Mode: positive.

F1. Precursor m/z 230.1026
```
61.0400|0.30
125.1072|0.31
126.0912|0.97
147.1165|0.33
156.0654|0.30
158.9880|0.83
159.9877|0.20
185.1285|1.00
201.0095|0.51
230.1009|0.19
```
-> By mass alone: 156.0654 C7H10NO3+, 126.0912 C7H12NO+, 125.1072 C7H13N2+. No confident formula. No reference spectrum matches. Elutes at 0.2 min.

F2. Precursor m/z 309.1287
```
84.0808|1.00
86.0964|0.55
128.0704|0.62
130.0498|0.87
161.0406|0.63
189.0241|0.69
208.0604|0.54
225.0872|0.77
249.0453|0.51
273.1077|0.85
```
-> Ion formula probably C11H21N2O8+. Estimated probability 0.68. Elutes at 0.4 min.
Peak assignments: 84.0808 C5H10N+ | 86.0964 C5H12N+ | 128.0704 C6H10NO2+ | 130.0498 C5H8NO3+ | 208.0604 C10H10NO4+ | 225.0872 C10H13N2O4+ | 273.1077 C11H17N2O6+

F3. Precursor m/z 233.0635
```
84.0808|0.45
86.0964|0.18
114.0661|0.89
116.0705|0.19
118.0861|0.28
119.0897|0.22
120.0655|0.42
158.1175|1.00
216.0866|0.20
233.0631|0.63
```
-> By mass alone: 114.0661 C4H8N3O+. No confident formula. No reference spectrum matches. Elutes at 0.3 min.

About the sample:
Organism: Homo sapiens
Instrument: Q Exactive
Sample metadata: clinical group: type 1 diabetes, overweight; method: C18 RP-UHPLC, positive mode, Q Exactive; material: urine
Study: IIN - Seed Urine Data
